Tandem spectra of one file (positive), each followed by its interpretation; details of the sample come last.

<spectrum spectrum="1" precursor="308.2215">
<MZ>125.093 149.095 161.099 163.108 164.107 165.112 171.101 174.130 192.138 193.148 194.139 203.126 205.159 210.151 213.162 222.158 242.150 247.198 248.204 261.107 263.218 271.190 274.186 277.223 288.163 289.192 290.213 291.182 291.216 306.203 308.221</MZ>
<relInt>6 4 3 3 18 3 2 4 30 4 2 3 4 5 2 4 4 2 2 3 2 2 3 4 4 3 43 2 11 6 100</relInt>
<ann>"" "C10H13O+" "" "" "C10H14NO+" "" "C9H15O3+" "" "C12H18NO+" "" "" "" "C14H21O+" "" "C16H21+ loss of C2H9NO3" "" "" "" "" "" "" "" "" "" "" "" "C18H28NO2+ loss of H2O" "" "" "" "precursor"</ann>
</spectrum>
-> Ion C18H30NO3+, likely [M+H]+ of C18H29NO3; structure open. tR 343 s.

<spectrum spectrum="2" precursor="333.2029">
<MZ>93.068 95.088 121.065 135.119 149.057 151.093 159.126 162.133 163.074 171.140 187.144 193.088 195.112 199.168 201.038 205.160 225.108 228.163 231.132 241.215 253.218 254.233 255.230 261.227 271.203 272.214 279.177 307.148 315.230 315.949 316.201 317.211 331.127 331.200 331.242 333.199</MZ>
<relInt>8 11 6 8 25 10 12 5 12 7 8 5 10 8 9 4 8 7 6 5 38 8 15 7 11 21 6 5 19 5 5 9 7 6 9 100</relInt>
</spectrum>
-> Precursor loses C6H10O4 to 187.144. Fragments with one fitting formula: 121.065 C8H9O+. No formula scored well. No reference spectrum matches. tR 343 s.

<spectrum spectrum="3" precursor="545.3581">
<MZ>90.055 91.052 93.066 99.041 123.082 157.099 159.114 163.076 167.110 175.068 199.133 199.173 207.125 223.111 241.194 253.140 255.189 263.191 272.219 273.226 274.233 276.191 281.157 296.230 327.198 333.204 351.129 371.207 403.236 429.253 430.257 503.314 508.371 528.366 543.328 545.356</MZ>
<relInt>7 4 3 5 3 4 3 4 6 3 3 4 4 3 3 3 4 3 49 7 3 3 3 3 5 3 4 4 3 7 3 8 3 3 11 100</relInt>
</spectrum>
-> Precursor loses C3H6 to 503.314. Fragments with one fitting formula: 90.055 C3H8NO2+. No formula scored well. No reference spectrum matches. tR 344 s.

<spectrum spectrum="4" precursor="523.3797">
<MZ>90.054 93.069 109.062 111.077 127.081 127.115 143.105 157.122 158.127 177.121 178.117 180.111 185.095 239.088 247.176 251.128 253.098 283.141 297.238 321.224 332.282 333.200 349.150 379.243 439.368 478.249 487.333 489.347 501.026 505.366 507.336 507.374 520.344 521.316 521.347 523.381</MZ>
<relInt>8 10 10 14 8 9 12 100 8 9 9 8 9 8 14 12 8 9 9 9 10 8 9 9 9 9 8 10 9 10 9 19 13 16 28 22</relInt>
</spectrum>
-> Best ion formula, uncertain: C27H55O9+. This scan alone may not settle the call. tR 344 s.

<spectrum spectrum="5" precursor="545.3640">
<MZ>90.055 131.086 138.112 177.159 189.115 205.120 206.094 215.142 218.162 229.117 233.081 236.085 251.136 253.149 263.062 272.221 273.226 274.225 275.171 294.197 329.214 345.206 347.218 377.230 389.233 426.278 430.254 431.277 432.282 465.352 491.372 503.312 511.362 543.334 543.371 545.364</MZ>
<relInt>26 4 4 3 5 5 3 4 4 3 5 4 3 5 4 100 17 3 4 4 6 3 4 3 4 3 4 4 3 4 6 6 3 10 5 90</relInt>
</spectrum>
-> Best ion formula, uncertain: C27H54NaO9+. Another ion of the same compound would help confirm this. Much of the strong signal is not assigned to this ion. tR 345 s.

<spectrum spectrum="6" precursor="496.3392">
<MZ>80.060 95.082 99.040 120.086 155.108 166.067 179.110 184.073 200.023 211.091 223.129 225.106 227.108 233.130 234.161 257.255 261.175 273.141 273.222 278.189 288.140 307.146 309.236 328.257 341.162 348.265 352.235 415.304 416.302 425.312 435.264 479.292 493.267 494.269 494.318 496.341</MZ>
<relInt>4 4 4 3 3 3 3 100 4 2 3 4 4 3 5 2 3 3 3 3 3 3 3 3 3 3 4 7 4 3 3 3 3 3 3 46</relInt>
<ann>"" "" "" "" "" "" "" "C5H15NO4P+" "" "" "" "" "" "" "" "" "" "" "" "" "" "" "" "" "" "" "" "" "" "" "" "" "" "" "" "precursor"</ann>
</spectrum>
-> Best ion formula, uncertain: C24H51NO7P+. Likely class: Glycerophospholipids. tR 345 s.

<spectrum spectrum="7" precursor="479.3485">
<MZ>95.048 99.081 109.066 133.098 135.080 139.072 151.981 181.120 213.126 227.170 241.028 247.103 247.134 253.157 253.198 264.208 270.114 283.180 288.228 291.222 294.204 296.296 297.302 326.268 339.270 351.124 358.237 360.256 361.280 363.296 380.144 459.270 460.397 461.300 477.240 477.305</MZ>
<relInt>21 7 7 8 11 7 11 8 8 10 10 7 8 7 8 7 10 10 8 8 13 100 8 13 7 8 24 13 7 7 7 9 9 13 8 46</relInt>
<ann>"C6H7O+" "C6H11O+" "C7H9O+" "C5H13N2O2+" "C9H11O+" "C3H11N2O4+" "" "" "C15H17O+" "" "" "" "" "" "C16H29S+" "" "" "" "" "" "" "C19H38NO+" "" "C19H36NO3+" "C21H39OS+" "" "" "C19H38NO3S+" "" "" "" "" "" "" "" ""</ann>
</spectrum>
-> [M+H]+ of C24H50N2O5S; a weak lead is CCCCCCCCCCCCCCCC(=O)NCCC[N+](C)(C)CC(O)CS(=O)(=O)[O-] or something close to it. This scan alone may not settle the call. tR 346 s.
Possible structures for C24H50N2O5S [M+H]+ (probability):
CCCCCCCCCCCCCCCC(=O)NCCC[N+](C)(C)CC(O)CS(=O)(=O)[O-], p=62%
not listed, p=38%

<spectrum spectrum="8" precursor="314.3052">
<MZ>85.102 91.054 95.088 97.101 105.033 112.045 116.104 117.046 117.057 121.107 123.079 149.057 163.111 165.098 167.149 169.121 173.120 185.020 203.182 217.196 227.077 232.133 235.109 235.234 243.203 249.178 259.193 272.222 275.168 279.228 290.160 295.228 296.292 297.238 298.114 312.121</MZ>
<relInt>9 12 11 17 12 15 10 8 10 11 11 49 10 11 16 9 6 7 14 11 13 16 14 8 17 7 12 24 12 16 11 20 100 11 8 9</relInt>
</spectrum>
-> The ion is C19H40NO2+. Much of the strong signal is not assigned to this ion. tR 347 s.

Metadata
Sample origin: Homo sapiens
Acquired on: maXis
Preparation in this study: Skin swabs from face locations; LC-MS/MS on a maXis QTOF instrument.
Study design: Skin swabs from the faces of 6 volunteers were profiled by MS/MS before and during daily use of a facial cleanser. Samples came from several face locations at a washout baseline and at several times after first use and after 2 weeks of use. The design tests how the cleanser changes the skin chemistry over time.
Material: facial skin swab
Treatment: Colgate facial cleanser
Time: day 1, 8 hours after first use
Data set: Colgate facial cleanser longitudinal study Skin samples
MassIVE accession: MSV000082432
